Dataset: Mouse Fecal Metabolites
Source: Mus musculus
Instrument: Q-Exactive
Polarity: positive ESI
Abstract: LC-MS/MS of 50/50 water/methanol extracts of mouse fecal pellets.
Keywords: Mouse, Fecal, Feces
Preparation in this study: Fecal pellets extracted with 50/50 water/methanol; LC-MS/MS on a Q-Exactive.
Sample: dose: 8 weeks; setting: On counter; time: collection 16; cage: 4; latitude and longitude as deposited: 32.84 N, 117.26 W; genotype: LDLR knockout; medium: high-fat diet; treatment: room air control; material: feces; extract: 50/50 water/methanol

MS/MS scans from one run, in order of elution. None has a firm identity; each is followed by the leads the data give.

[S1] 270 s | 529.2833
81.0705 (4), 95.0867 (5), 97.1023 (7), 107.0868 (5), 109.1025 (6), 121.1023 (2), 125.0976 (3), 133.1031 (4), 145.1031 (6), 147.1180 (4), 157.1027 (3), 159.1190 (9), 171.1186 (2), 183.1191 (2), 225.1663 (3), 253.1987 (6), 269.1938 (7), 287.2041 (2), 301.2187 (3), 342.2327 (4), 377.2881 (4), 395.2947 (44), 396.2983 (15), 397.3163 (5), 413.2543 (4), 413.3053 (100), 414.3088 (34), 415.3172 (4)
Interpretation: The ion is C27H45O8S+. Another ion of the same compound would help confirm this.

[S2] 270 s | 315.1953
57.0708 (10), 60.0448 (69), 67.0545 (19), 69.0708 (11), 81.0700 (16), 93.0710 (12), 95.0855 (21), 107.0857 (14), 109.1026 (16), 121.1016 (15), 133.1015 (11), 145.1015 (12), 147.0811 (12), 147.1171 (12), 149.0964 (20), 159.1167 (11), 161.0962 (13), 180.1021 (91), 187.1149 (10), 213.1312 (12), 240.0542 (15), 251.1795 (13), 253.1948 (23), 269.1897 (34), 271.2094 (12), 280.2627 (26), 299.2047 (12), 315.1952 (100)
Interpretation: The ion is C20H27O3+.

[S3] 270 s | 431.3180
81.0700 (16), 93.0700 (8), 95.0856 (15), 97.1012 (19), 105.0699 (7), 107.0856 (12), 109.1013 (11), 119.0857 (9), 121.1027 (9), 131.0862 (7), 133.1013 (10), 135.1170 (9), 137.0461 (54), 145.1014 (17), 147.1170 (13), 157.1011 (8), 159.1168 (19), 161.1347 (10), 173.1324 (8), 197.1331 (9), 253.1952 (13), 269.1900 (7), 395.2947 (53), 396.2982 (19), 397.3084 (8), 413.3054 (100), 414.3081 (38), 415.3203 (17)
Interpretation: Likely CC(CCCC(CO)C(=O)O)C1CCC2C3C(O)CC4CC(O)CCC4(C)C3CC(O)C12C or a close isomer (C27H46O6, [M+H-2H2O]+). A better scan would help confirm this. Confidence 0.76.
Candidates for C27H46O6 [M+H-2H2O]+, with the chance of each: CC(CCCC(CO)C(=O)O)C1CCC2C3C(O)CC4CC(O)CCC4(C)C3CC(O)C12C (0.17); CC(CCC(O)C(C)C(=O)O)C1CCC2C3C(O)CC4CC(O)CCC4(C)C3CC(O)C12C (0.04); none of these (0.79)
Peak formulas, by exact mass: m/z 413.3054 C27H41O3+ (loss of H2O); m/z 395.2947 C27H39O2+ (loss of 2 H2O); m/z 269.1900 C19H25O+ (loss of C8H18O3); m/z 253.1952 C19H25+ (loss of C8H18O4); m/z 197.1331 C15H17+; m/z 173.1324 C13H17+; m/z 159.1168 C12H15+; m/z 157.1011 C12H13+; m/z 147.1170 C11H15+; m/z 145.1014 C11H13+; m/z 135.1170 C10H15+; m/z 133.1013 C10H13+; m/z 131.0862 C10H11+; m/z 119.0857 C9H11+; m/z 109.1013 C8H13+; m/z 107.0856 C8H11+; m/z 105.0699 C8H9+; m/z 97.1012 C7H13+; m/z 95.0856 C7H11+; m/z 93.0700 C7H9+; m/z 81.0700 C6H9+

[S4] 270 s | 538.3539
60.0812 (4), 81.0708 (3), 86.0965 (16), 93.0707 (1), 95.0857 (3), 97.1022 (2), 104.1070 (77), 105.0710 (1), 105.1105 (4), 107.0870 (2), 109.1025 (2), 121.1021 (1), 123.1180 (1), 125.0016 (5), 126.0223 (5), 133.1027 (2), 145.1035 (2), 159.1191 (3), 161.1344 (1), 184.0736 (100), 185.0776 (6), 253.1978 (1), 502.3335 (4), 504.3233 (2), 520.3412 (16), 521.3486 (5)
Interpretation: Likely formula C26H52NO8P ([M+H]+, ion C26H53NO8P+). A better scan would help confirm this. Confidence 0.87.
Peak formulas, by exact mass: m/z 520.3412 C26H51NO7P+ (loss of H2O); m/z 184.0736 C5H15NO4P+; m/z 104.1070 C5H14NO+; m/z 86.0965 C5H12N+

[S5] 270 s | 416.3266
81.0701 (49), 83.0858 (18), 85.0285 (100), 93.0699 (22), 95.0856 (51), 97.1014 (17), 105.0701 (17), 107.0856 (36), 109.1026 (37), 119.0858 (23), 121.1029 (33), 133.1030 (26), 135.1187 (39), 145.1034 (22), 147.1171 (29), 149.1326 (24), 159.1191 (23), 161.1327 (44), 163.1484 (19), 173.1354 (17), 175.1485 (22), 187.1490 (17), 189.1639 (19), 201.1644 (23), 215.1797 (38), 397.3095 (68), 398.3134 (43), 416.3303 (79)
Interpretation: Likely formula C27H46O5 ([M+H-2H2O]+, ion C27H43O3+). Class: Steroids and steroid derivatives. The selected precursor is its M+1 isotope peak. Confidence 0.79.

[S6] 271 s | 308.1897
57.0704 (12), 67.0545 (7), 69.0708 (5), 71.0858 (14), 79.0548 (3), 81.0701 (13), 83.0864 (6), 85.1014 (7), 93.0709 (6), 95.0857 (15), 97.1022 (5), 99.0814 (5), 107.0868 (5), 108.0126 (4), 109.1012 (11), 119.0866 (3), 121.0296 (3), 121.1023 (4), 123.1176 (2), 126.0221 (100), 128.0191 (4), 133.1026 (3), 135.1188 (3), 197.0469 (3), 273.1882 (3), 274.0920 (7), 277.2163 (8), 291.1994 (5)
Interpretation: Likely formula C14H29NO4S ([M+H]+, ion C14H30NO4S+). Class: Fatty Acyls. Confidence 0.97.
Candidates for C14H29NO4S [M+H]+, with the chance of each: Tau-C12:0, CCCCCCCCCCCC(=O)NCCS(=O)(=O)O (0.20); none of these (0.80)
Peak formulas, by exact mass: m/z 126.0221 C2H8NO3S+ (loss of C12H22O); m/z 109.1012 C8H13+ (loss of C6H17NO4S); m/z 108.0126 C2H6NO2S+; m/z 99.0814 C6H11O+; m/z 97.1022 C7H13+; m/z 95.0857 C7H11+; m/z 93.0709 C7H9+; m/z 85.1014 C6H13+; m/z 83.0864 C6H11+; m/z 81.0701 C6H9+; m/z 71.0858 C5H11+; m/z 69.0708 C5H9+; m/z 67.0545 C5H7+; m/z 57.0704 C4H9+

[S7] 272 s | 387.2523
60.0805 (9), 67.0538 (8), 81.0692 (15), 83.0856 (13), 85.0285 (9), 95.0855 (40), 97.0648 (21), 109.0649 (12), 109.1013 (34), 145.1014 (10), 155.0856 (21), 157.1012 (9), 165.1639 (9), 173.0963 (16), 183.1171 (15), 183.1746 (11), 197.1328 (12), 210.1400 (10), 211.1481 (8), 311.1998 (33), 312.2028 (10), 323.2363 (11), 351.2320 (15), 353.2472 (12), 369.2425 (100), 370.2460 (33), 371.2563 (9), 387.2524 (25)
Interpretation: Likely formula C24H34O4 ([M+H]+, ion C24H35O4+). Confidence 0.78.
Candidates for C24H34O4 [M+H]+, with the chance of each: 12alpha-hydroxy-3-oxochola-4,6-dien-24-oate, CC(CCC(=O)O)C1CCC2C3C=CC4=CC(=O)CCC4(C)C3CC(O)C12C (0.31); CC(CCC(=O)O)C1CCC2C3C(=O)C=C4C=C(O)CCC4(C)C3CCC12C (0.04); none of these (0.65)
Peak formulas, by exact mass: m/z 387.2524 precursor; m/z 369.2425 C24H33O3+ (loss of H2O); m/z 351.2320 C24H31O2+ (loss of 2 H2O); m/z 323.2363 C23H31O+ (loss of CH2O2 + H2O); m/z 311.1998 C21H27O2+ (loss of C3H8O2); m/z 211.1481 C16H19+ (loss of C8H16O4); m/z 197.1328 C15H17+ (loss of C9H18O4); m/z 183.1746 C12H23O+; m/z 183.1171 C14H15+; m/z 173.0963 C12H13O+; m/z 165.1639 C12H21+; m/z 157.1012 C12H13+; m/z 155.0856 C12H11+; m/z 145.1014 C11H13+; m/z 109.1013 C8H13+; m/z 109.0649 C7H9O+; m/z 97.0648 C6H9O+; m/z 95.0855 C7H11+; m/z 85.0285 C4H5O2+; m/z 83.0856 C6H11+; m/z 81.0692 C6H9+; m/z 67.0538 C5H7+

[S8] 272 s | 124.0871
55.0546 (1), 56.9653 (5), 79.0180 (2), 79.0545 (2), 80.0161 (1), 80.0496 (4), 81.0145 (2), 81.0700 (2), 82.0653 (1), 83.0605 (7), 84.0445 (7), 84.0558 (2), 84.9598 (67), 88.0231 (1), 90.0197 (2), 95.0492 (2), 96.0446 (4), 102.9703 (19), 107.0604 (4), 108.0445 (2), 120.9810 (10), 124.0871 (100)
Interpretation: Tentative composition C6H10N3+. The call may need more than this one scan.

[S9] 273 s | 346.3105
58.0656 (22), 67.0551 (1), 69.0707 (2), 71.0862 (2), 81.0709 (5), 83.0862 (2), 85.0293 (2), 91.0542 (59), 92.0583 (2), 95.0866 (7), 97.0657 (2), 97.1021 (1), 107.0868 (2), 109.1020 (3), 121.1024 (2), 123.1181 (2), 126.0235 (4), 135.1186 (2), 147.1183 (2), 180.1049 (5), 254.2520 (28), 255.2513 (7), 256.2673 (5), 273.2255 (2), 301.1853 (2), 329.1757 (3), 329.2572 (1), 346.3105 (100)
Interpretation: Tentatively CC(=O)CCCCCCCCCCCC[N+](C)(C)Cc1ccccc1 or a related isomer (C23H40NO, [M]+). Class: Benzene and substituted derivatives. Confidence 0.68.
Candidates for C23H40NO [M]+, with the chance of each: CC(=O)CCCCCCCCCCCC[N+](C)(C)Cc1ccccc1 (0.68); none of these (0.32)
Peak formulas, by exact mass: m/z 346.3105 precursor; m/z 109.1020 C8H13+; m/z 95.0866 C7H11+; m/z 91.0542 C7H7+; m/z 81.0709 C6H9+; m/z 58.0656 C3H8N+

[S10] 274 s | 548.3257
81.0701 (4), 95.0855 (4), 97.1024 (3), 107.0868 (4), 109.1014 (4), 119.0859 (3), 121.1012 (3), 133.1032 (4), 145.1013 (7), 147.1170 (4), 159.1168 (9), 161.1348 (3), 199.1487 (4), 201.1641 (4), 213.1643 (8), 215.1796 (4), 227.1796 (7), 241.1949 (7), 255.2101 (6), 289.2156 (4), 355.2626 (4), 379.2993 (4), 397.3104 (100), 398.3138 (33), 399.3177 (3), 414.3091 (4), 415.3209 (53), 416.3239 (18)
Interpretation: Likely formula C27H46O8S ([M+NH4]+, ion C27H50NO8S+).

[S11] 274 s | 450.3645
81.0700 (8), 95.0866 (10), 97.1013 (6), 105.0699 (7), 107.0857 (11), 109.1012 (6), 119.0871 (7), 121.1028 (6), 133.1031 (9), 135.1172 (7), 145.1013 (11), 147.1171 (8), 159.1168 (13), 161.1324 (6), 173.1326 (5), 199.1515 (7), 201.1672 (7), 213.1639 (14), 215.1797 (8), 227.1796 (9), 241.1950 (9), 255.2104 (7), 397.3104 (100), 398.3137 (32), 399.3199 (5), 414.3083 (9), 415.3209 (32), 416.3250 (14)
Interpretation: Low-mass fragments fit 161.1324 C12H17+, 159.1168 C12H15+, 147.1171 C11H15+, 145.1013 C11H13+, 135.1172 C10H15+, 109.1012 C8H13+, 107.0857 C8H11+, 105.0699 C8H9+, 97.1013 C7H13+, 95.0866 C7H11+, 81.0700 C6H9+. Formula: undetermined. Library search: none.

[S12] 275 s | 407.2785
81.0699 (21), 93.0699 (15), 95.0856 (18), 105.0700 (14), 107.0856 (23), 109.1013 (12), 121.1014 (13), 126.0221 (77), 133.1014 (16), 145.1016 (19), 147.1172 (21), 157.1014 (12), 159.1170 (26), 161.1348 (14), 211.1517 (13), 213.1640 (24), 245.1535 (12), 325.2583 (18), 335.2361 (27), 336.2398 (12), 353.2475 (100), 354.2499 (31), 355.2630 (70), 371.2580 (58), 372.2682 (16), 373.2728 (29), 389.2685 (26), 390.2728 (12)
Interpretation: Tentatively 3-alpha-7-beta-12-keto, CC(CCC(=O)O)C1CCC2C3C(O)CC4CC(O)CCC4(C)C3CC(=O)C12C or a related isomer (C24H38O5, [M+H]+). Confidence 0.65.
Candidates for C24H38O5 [M+H]+, with the chance of each: 3-alpha-7-beta-12-keto, CC(CCC(=O)O)C1CCC2C3C(O)CC4CC(O)CCC4(C)C3CC(=O)C12C (0.20); CC(CCC(=O)O)C1CCC2C3C(=O)CC4CC(O)CCC4(C)C3C(O)CC12C (0.06); 3alpha,12beta-Dihydroxy-11-oxo-5beta-cholan-24-oic Acid, CC(CCC(=O)O)C1CCC2C3CCC4CC(O)CCC4(C)C3C(=O)C(O)C12C (0.04); none of these (0.70)
Peak formulas, by exact mass: m/z 389.2685 C24H37O4+ (loss of H2O); m/z 372.2682 C24H36O3+•; m/z 371.2580 C24H35O3+ (loss of 2 H2O); m/z 353.2475 C24H33O2+ (loss of 3 H2O); m/z 335.2361 C24H31O+ (loss of H8O4); m/z 245.1535 C16H21O2+ (loss of C8H18O3); m/z 213.1640 C16H21+ (loss of C8H18O5); m/z 159.1170 C12H15+; m/z 157.1014 C12H13+; m/z 147.1172 C11H15+; m/z 145.1016 C11H13+; m/z 133.1014 C10H13+; m/z 121.1014 C9H13+; m/z 109.1013 C8H13+; m/z 107.0856 C8H11+; m/z 105.0700 C8H9+; m/z 95.0856 C7H11+; m/z 93.0699 C7H9+; m/z 81.0699 C6H9+

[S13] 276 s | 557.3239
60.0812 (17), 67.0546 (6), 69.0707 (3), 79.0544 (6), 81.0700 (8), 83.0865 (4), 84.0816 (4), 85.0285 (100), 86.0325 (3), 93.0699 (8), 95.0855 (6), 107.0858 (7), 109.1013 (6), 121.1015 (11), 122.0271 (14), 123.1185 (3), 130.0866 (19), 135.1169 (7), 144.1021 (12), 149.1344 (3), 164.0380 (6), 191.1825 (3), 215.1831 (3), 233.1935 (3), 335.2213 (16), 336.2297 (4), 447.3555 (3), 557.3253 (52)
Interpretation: Low-mass fragments fit 135.1169 C10H15+, 121.1015 C9H13+, 109.1013 C8H13+, 107.0858 C8H11+, 95.0855 C7H11+, 93.0699 C7H9+, 85.0285 C4H5O2+, 81.0700 C6H9+, 79.0544 C6H7+, 67.0546 C5H7+, 60.0812 C3H10N+. Formula: undetermined. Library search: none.

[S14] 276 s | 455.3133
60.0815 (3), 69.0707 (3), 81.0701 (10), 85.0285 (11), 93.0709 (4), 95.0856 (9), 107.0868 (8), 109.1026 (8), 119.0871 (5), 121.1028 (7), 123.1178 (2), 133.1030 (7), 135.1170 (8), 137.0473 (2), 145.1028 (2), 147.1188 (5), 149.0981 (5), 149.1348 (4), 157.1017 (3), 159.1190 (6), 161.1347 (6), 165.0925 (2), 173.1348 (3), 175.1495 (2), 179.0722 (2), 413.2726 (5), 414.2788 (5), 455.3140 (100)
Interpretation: Tentative composition C27H44NaO4+.

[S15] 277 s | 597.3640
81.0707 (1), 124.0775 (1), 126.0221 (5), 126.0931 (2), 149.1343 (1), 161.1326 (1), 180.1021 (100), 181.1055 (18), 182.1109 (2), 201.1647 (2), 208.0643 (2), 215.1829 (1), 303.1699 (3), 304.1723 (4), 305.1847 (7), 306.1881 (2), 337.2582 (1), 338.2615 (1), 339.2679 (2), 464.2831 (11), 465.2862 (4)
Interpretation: Tentatively Stercobilinogen, CCC1C(=O)NC(Cc2[nH]c(Cc3[nH]c(CC4NC(=O)C(C)C4CC)c(C)c3CCC(=O)O)c(CCC(=O)O)c2C)C1C (C33H48N4O6, [M+H]+). Class: Tetrapyrroles and derivatives. Confidence 0.69.
Candidates for C33H48N4O6 [M+H]+, with the chance of each: Stercobilinogen, CCC1C(=O)NC(Cc2[nH]c(Cc3[nH]c(CC4NC(=O)C(C)C4CC)c(C)c3CCC(=O)O)c(CCC(=O)O)c2C)C1C (0.69); none of these (0.31)
Peak formulas, by exact mass: m/z 305.1847 C17H25N2O3+; m/z 180.1021 C10H14NO2+

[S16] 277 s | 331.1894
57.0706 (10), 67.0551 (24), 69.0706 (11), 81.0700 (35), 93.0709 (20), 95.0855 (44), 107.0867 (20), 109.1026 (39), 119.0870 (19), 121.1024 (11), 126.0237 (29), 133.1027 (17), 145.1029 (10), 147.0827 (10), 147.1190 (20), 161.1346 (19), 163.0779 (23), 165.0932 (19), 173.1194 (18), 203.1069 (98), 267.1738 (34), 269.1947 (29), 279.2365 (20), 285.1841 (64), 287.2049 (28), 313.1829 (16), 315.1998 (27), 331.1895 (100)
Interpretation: Likely formula C20H26O4 ([M+H]+, ion C20H27O4+). Confidence 0.77.
Peak formulas, by exact mass: m/z 331.1895 precursor; m/z 285.1841 C19H25O2+ (loss of CH2O2); m/z 267.1738 C19H23O+ (loss of CH2O2 + H2O); m/z 203.1069 C13H15O2+ (loss of C7H12O2); m/z 121.1024 C9H13+; m/z 107.0867 C8H11+; m/z 95.0855 C7H11+; m/z 93.0709 C7H9+; m/z 81.0700 C6H9+; m/z 69.0706 C5H9+; m/z 67.0551 C5H7+; m/z 57.0706 C4H9+

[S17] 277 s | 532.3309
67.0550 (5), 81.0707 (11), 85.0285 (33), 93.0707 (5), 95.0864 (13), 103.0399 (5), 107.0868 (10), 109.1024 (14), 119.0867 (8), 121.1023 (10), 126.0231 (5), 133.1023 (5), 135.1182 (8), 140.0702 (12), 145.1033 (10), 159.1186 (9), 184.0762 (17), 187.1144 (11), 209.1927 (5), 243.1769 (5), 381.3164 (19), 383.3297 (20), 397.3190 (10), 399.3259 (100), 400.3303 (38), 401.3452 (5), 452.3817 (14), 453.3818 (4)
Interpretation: Low-mass fragments fit 121.1023 C9H13+, 119.0867 C9H11+, 109.1024 C8H13+, 103.0399 C4H7O3+, 95.0864 C7H11+, 93.0707 C7H9+, 85.0285 C4H5O2+, 81.0707 C6H9+. Formula: undetermined. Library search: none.

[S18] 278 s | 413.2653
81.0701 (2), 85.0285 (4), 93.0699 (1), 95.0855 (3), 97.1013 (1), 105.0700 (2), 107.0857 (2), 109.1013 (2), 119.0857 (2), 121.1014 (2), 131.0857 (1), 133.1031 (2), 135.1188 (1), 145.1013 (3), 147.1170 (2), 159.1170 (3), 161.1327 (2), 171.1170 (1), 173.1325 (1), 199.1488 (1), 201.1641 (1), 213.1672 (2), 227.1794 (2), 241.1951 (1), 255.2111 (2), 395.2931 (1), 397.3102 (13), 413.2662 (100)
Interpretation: The ion is C24H38NaO4+. Confidence 0.97.
Peak formulas, by exact mass: m/z 413.2662 precursor; m/z 255.2111 C19H27+ (loss of C5H11NaO4); m/z 241.1951 C18H25+ (loss of C6H13NaO4); m/z 227.1794 C17H23+ (loss of C7H15NaO4); m/z 201.1641 C15H21+; m/z 199.1488 C15H19+; m/z 173.1325 C13H17+; m/z 171.1170 C13H15+; m/z 161.1327 C12H17+; m/z 159.1170 C12H15+; m/z 147.1170 C11H15+; m/z 145.1013 C11H13+; m/z 131.0857 C10H11+; m/z 121.1014 C9H13+; m/z 119.0857 C9H11+; m/z 109.1013 C8H13+; m/z 107.0857 C8H11+; m/z 105.0700 C8H9+; m/z 97.1013 C7H13+; m/z 95.0855 C7H11+; m/z 93.0699 C7H9+; m/z 85.0285 C4H5O2+; m/z 81.0701 C6H9+

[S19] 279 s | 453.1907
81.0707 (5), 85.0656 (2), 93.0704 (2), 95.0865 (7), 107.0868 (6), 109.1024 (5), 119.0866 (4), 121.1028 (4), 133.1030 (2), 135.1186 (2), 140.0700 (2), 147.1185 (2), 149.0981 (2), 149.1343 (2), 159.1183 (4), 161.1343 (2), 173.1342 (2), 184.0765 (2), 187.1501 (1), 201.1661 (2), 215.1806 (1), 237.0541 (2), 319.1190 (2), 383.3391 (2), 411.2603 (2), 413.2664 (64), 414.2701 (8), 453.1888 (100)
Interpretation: Tentative composition C24H30NaO7+. Another ion of the same compound would help confirm this.
